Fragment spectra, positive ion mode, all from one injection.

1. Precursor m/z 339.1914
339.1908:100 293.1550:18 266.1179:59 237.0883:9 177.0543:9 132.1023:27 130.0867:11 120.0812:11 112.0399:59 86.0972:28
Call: Ranked ion formulas (unconfirmed): C17H27N2O5+ (61% of fragment height). If right, neutral C17H26N2O5, [M+H]+. Under C17H27N2O5+: peaks explained: 237.0883 C11H13N2O4+, 132.1023 C6H14NO2+, 130.0867 C6H12NO2+, 120.0812 C8H10N+, 112.0399 C5H6NO2+, 86.0972 C5H12N+. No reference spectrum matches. It comes off at 516 s.

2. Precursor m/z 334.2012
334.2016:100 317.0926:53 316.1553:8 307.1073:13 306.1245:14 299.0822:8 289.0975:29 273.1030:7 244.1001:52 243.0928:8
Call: Probably not a sample metabolite as such: calcium adduct ion, CaC13H32N3O4+. It comes off at 516 s.

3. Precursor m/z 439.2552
231.1713:8[C11H23N2O3+] 211.1444:10[C11H19N2O2+] 209.0925:18[C10H13N2O3+] 183.1495:8[C10H19N2O+] 181.0977:17[C9H13N2O2+] 132.1022:6[C6H14NO2+] 116.0712:40[C5H10NO2+] 86.0972:43[C5H12N+] 72.0816:100[C4H10N+] 70.0659:26[C4H8N+]
Call: C21H35N4O6+; most likely C21H34N4O6 as [M+H]+. No structure assigned. It comes off at 516 s.

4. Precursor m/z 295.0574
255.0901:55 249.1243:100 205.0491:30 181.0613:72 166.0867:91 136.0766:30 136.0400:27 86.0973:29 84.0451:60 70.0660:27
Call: By mass alone: 136.0766 C8H10NO+, 86.0973 C5H12N+, 84.0451 C4H6NO+. No confident formula. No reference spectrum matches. It comes off at 517 s.

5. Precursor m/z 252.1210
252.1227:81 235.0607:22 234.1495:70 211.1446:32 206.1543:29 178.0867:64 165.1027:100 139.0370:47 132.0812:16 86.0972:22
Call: By mass alone: 86.0972 C5H12N+. No confident formula. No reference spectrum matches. It comes off at 518 s.

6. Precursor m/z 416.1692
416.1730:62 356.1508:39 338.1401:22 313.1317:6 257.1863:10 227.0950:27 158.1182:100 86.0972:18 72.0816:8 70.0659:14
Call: Precursor loses C2H4O2 to 356.1508. By mass alone: 158.1182 C8H16NO2+, 86.0972 C5H12N+, 72.0816 C4H10N+, 70.0659 C4H8N+. No confident formula. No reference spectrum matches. It comes off at 515 s.

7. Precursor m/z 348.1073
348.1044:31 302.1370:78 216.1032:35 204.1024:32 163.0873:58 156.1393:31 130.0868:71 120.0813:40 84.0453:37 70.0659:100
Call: By mass alone: 130.0868 C6H12NO2+, 120.0813 C8H10N+, 70.0659 C4H8N+. No confident formula. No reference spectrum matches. It comes off at 515 s.

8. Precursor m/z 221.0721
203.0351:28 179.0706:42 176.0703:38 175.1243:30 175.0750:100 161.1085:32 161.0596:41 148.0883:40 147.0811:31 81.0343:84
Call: By mass alone: 81.0343 C5H5O+. No confident formula. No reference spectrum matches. It comes off at 518 s.

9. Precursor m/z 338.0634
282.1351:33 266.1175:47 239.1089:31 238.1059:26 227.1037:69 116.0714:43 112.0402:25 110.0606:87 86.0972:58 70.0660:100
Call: By mass alone: 116.0714 C5H10NO2+, 112.0402 C5H6NO2+, 110.0606 C6H8NO+, 86.0972 C5H12N+. No confident formula. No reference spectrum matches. It comes off at 515 s.

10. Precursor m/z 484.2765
322.2752:10[C20H36NO2+] 310.1219:8 304.2646:66[C20H34NO+] 245.1877:8[C12H25N2O3+] 240.0986:28[C10H14N3O4+] 212.1047:8[C9H14N3O3+] 129.0660:8[C5H9N2O2+] 86.0972:100[C5H12N+] 72.0814:7[C4H10N+] 70.0660:35[C4H8N+]
Call: C22H38N5O7+; most likely C22H37N5O7 as [M+H]+. No structure assigned. It comes off at 516 s.
Candidates for C22H37N5O7 [M+H]+, with the chance of each: 0.06 CCC(C)C(NC(=O)C(NC(=O)C(CCC(N)=O)NC(=O)C1CCC(=O)N1)C(C)CC)C(=O)O (in silico); 0.04 CCC(C)C(NC(=O)C(CCC(N)=O)NC(=O)C1CCC(=O)N1)C(=O)NC(CC(C)C)C(=O)O (in silico); 0.90 none of these

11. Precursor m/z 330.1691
330.1722:100[precursor] 315.0872:12 313.2129:60 312.1606:15[C19H22NO3+ (loss of H2O)] 285.1241:21 201.1030:18 128.1075:20[C7H14NO+] 86.0972:72[C5H12N+] 72.0816:17[C4H10N+] 70.0658:10[C4H8N+]
Call: Tentative composition C19H24NO4+. It comes off at 517 s.

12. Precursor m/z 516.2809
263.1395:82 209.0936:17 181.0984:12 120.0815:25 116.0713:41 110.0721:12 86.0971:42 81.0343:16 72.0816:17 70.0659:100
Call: By mass alone: 120.0815 C8H10N+, 116.0713 C5H10NO2+, 110.0721 C5H8N3+, 86.0971 C5H12N+, 81.0343 C5H5O+, 72.0816 C4H10N+, 70.0659 C4H8N+. Ranked ion formulas (unconfirmed): C26H38N5O6+ (88% of fragment height). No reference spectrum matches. It comes off at 516 s.

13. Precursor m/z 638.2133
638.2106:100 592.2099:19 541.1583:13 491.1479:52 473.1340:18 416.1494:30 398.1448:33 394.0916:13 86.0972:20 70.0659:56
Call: Precursor loses CH2O2 to 592.2099. By mass alone: 86.0972 C5H12N+, 70.0659 C4H8N+. No confident formula. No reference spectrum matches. It comes off at 517 s.

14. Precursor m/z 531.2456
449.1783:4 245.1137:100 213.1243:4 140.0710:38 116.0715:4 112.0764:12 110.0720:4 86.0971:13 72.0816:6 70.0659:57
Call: By mass alone: 140.0710 C7H10NO2+, 112.0764 C6H10NO+, 86.0971 C5H12N+, 70.0659 C4H8N+. No confident formula. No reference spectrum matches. It comes off at 518 s.

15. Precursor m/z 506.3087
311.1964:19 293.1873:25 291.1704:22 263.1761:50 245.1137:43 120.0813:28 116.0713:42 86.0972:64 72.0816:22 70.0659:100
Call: By mass alone: 120.0813 C8H10N+, 116.0713 C5H10NO2+, 86.0972 C5H12N+, 70.0659 C4H8N+. No confident formula. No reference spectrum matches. It comes off at 516 s.

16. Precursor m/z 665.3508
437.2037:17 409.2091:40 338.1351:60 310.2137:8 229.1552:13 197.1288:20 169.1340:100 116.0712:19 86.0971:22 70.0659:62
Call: By mass alone: 169.1340 C9H17N2O+, 116.0712 C5H10NO2+, 86.0971 C5H12N+, 70.0659 C4H8N+. No confident formula. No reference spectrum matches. It comes off at 517 s.

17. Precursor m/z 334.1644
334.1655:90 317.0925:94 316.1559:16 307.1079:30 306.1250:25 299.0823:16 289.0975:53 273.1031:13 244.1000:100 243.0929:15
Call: Reads as metal adduct ion. It comes off at 517 s.

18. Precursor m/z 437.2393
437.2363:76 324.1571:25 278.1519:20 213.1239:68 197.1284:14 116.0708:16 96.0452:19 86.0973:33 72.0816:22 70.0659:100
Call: By mass alone: 116.0708 C5H10NO2+, 96.0452 C5H6NO+, 86.0973 C5H12N+, 72.0816 C4H10N+, 70.0659 C4H8N+. Ranked ion formulas (unconfirmed): C21H33N4O6+ (84% of fragment height). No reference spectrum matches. It comes off at 516 s.

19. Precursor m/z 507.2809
323.1029:21 267.1711:24[C14H23N2O3+] 213.1239:100[C10H17N2O3+] 177.0553:62[C10H9O3+] 154.0864:14[C8H12NO2+] 116.0711:31[C5H10NO2+] 110.0716:13[C5H8N3+] 86.0971:36[C5H12N+] 72.0815:17[C4H10N+] 70.0660:78[C4H8N+]
Call: Tentative composition C25H39N4O7+. The call may need more than this one scan. It comes off at 517 s.

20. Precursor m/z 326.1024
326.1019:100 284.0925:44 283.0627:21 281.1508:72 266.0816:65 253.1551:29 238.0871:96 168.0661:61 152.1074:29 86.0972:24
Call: Precursor loses C2H2O to 284.0925, C2H4O2 to 266.0816. By mass alone: 168.0661 C8H10NO3+, 152.1074 C9H14NO+, 86.0972 C5H12N+. No confident formula. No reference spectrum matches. It comes off at 517 s.

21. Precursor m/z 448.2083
263.1396:26[C14H19N2O3+] 255.1349:44[C12H19N2O4+] 237.1244:85[C12H17N2O3+] 209.1292:28[C11H17N2O2+] 158.1187:35[C8H16NO2+] 154.0867:100[C8H12NO2+] 120.0814:38[C8H10N+] 116.0712:29[C5H10NO2+] 86.0971:55[C5H12N+] 70.0659:96[C4H8N+]
Call: Tentative composition C22H30N3O7+. It comes off at 517 s.

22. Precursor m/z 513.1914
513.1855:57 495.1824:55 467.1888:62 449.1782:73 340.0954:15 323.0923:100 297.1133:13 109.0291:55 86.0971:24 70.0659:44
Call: Precursor loses H2O to 495.1824, CH2O2 to 467.1888, CH2O2 + H2O to 449.1782. By mass alone: 109.0291 C6H5O2+, 86.0971 C5H12N+, 70.0659 C4H8N+. No confident formula. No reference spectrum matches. It comes off at 517 s.

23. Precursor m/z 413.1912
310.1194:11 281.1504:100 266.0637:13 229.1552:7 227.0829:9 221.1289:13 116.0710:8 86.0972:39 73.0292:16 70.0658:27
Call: Precursor loses C5H8O4 to 281.1504. By mass alone: 116.0710 C5H10NO2+, 86.0972 C5H12N+, 73.0292 C3H5O2+, 70.0658 C4H8N+. No confident formula. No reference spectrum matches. It comes off at 517 s.

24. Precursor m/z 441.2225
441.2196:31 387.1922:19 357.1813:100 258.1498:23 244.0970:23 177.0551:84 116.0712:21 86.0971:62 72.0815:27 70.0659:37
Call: Precursor loses 3 H2O to 387.1922. By mass alone: 116.0712 C5H10NO2+, 86.0971 C5H12N+, 72.0815 C4H10N+, 70.0659 C4H8N+. Ranked ion formulas (unconfirmed): C21H33N2O8+ (83% of fragment height). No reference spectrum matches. It comes off at 517 s.

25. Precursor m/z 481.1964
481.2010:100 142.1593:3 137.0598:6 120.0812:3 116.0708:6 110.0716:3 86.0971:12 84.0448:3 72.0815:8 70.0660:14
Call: By mass alone: 142.1593 C9H20N+, 120.0812 C8H10N+, 116.0708 C5H10NO2+, 110.0716 C5H8N3+, 86.0971 C5H12N+, 84.0448 C4H6NO+, 72.0815 C4H10N+. No confident formula. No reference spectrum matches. It comes off at 516 s.

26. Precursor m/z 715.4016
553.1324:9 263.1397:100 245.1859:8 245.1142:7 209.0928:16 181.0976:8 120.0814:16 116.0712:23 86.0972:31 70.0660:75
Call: By mass alone: 120.0814 C8H10N+, 116.0712 C5H10NO2+, 86.0972 C5H12N+. No confident formula. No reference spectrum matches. It comes off at 517 s.

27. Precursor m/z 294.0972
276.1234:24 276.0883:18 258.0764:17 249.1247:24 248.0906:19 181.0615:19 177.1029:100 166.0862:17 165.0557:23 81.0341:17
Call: Tentative composition C14H16NO6+. It comes off at 516 s.

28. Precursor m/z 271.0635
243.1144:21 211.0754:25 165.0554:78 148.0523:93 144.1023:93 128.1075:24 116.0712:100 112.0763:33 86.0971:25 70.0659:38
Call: By mass alone: 70.0659 C4H8N+. No confident formula. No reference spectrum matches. It comes off at 516 s.

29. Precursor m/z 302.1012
302.1037:100[precursor] 284.1289:23 284.0922:57[C16H14NO4+ (loss of H2O)] 256.0944:53 238.1447:18 214.0868:19[C13H12NO2+ (loss of C3H4O3)] 150.0550:23[C8H8NO2+] 116.0713:46[C5H10NO2+] 86.0972:50 70.0659:43[C4H8N+]
Call: C16H16NO5+; most likely C16H15NO5 as [M+H]+. No structure assigned. It comes off at 515 s.

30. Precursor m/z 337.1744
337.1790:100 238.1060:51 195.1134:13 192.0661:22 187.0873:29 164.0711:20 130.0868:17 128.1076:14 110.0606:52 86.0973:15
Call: By mass alone: 130.0868 C6H12NO2+, 128.1076 C7H14NO+, 110.0606 C6H8NO+, 86.0973 C5H12N+. No confident formula. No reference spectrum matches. It comes off at 516 s.

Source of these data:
Source given for the study: cereal vinegar sediment (food)
Instrument: Q Exactive HF-X
Study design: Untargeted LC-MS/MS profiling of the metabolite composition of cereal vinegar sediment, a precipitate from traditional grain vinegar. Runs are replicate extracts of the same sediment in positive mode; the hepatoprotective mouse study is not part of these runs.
Method: positive mode, HSS T3, Q Exactive HF-X
Material: cereal vinegar sediment
Extract: 80% methanol
Study: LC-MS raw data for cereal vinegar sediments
Tags: cereal vinegar sediment, LC-MS
